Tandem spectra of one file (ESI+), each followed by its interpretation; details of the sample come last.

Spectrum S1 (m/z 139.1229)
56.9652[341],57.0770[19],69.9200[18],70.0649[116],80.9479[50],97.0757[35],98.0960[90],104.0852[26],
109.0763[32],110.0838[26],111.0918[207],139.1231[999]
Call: Low-mass fragments fit 111.0918 C6H11N2+, 109.0763 C6H9N2+, 98.0960 C6H12N+, 97.0757 C5H9N2+, 70.0649 C4H8N+. Retention 12.4 min.

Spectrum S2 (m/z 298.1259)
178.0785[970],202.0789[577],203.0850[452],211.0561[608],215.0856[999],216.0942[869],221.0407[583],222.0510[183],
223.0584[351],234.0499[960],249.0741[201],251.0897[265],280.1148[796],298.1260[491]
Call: No confident match or formula. Retention 12.7 min.

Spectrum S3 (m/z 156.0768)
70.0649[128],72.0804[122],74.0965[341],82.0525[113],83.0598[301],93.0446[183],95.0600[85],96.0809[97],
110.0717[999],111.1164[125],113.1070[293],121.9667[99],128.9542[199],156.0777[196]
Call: Low-mass fragments fit 110.0717 C5H8N3+, 95.0600 C5H7N2+, 93.0446 C5H5N2+, 74.0965 C4H12N+, 72.0804 C4H10N+, 70.0649 C4H8N+. Retention 13.2 min.

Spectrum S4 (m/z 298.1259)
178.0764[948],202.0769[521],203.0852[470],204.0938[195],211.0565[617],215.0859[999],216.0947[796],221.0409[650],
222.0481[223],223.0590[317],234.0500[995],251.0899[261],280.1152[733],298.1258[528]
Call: No confident match or formula. Retention 13.2 min.

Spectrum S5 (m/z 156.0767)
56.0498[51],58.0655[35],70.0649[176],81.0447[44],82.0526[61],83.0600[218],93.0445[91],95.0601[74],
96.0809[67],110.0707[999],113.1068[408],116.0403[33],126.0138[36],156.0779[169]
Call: Low-mass fragments fit 95.0601 C5H7N2+, 93.0445 C5H5N2+, 83.0600 C4H7N2+, 70.0649 C4H8N+, 56.0498 C3H6N+. Retention 13.7 min.

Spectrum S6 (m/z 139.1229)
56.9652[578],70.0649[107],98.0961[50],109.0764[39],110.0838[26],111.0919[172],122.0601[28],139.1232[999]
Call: Low-mass fragments fit 111.0919 C6H11N2+, 109.0764 C6H9N2+, 98.0961 C6H12N+, 70.0649 C4H8N+. Retention 13.8 min.

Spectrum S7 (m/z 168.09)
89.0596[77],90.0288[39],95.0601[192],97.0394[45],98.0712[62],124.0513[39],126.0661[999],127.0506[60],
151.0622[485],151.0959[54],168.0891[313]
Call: Low-mass fragments fit 127.0506 C5H7N2O2+, 95.0601 C5H7N2+. Retention 14.0 min.

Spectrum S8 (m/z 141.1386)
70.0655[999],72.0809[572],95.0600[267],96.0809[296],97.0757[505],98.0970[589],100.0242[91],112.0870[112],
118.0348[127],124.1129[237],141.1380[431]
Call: Low-mass fragments fit 97.0757 C5H9N2+, 96.0809 C6H10N+, 72.0809 C4H10N+, 70.0655 C4H8N+. Retention 14.0 min.

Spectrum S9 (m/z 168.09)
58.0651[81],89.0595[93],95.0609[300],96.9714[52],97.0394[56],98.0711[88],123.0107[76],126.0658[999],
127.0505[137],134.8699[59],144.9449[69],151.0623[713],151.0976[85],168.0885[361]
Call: Low-mass fragments fit 127.0505 C5H7N2O2+, 97.0394 C4H5N2O+, 58.0651 C3H8N+. Retention 14.4 min.

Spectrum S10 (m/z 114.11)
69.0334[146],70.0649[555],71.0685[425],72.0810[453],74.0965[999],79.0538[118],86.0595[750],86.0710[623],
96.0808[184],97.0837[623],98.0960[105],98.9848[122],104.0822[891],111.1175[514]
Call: No annotation. Retention 14.4 min.

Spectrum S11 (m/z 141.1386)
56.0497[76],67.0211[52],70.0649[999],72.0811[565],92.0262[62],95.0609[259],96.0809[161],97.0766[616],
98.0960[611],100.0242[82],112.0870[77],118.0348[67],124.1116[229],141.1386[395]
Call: Low-mass fragments fit 96.0809 C6H10N+, 72.0811 C4H10N+, 70.0649 C4H8N+, 56.0497 C3H6N+. Retention 14.6 min.

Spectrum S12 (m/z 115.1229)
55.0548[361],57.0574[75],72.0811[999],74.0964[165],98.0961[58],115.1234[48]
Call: Low-mass fragments fit 98.0961 C6H12N+, 74.0964 C4H12N+, 72.0811 C4H10N+. Retention 14.8 min.

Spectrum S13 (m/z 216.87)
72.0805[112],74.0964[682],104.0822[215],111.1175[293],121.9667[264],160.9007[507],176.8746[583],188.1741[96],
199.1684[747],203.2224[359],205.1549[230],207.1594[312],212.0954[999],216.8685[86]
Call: No confident match or formula. Retention 14.9 min.

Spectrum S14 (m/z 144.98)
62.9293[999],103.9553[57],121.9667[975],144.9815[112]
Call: Likely inorganic or metal-containing ion. Retention 15.1 min.

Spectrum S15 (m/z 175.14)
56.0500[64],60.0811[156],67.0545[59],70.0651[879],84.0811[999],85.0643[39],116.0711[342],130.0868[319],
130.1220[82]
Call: No annotation. Retention 15.8 min.

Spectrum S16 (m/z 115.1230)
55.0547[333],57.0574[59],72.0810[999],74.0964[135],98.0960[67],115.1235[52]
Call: Low-mass fragments fit 98.0960 C6H12N+, 74.0964 C4H12N+, 72.0810 C4H10N+. Retention 16.1 min.

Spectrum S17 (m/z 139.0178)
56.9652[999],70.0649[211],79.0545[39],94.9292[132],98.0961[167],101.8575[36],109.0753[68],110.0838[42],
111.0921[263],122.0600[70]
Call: Likely inorganic or metal-containing ion. Retention 16.4 min.

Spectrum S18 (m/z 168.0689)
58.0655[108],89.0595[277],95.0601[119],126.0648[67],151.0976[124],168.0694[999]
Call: Low-mass fragments fit 89.0595 C4H9O2+, 58.0655 C3H8N+. Retention 16.6 min.

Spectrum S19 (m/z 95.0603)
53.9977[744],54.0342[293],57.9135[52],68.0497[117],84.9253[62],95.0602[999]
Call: Low-mass fragments fit 68.0497 C4H6N+, 54.0342 C3H4N+. Retention 16.9 min.

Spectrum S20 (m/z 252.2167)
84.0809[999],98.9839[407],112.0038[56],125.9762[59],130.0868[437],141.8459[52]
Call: Unknown. Retention 17.1 min.

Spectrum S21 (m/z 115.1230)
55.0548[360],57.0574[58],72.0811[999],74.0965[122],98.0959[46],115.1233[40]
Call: Low-mass fragments fit 74.0965 C4H12N+, 72.0811 C4H10N+. Retention 17.4 min.

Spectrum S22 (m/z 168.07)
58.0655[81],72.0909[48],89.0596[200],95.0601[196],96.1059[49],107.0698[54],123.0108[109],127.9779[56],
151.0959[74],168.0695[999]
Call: Low-mass fragments fit 107.0698 C4H11O3+, 95.0601 C5H7N2+, 89.0596 C4H9O2+, 58.0655 C3H8N+. Retention 17.8 min.

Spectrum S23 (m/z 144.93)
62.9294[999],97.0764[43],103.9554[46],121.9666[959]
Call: Likely inorganic or metal-containing ion. Retention 18.3 min.

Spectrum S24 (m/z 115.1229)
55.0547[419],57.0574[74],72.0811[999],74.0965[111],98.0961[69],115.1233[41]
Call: Low-mass fragments fit 98.0961 C6H12N+, 74.0965 C4H12N+, 72.0811 C4H10N+. Retention 18.4 min.

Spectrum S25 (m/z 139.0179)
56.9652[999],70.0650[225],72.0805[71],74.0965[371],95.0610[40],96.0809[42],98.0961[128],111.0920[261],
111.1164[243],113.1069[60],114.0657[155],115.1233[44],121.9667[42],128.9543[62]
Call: Reads as calcium adduct ion (CaC4H7N2O+). Retention 18.5 min.

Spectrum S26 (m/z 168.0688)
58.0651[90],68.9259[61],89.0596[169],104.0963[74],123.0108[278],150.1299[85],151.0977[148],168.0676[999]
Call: Low-mass fragments fit 89.0596 C4H9O2+, 58.0651 C3H8N+. Retention 21.0 min.

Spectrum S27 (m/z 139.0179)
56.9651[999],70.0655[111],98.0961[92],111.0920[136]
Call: Likely inorganic or metal-containing ion. Retention 21.1 min.

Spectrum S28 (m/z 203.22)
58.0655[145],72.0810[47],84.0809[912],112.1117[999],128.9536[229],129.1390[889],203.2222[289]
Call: Not annotated. Retention 21.1 min.

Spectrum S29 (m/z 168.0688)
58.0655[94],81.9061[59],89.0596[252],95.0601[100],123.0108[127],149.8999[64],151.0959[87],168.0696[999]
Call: Low-mass fragments fit 89.0596 C4H9O2+, 58.0655 C3H8N+. Retention 21.8 min.

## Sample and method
Species: Homo sapiens
Instrument: Q Exactive
Preparation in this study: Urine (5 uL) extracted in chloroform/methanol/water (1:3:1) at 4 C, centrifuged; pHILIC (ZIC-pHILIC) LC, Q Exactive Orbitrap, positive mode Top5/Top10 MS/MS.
Run details: material: urine; method: pHILIC, Q Exactive, positive mode MS/MS; smoking: NonSmoker; extract: chloroform/methanol/water (1:3:1); clinical group: resistant hypertension patients
Project: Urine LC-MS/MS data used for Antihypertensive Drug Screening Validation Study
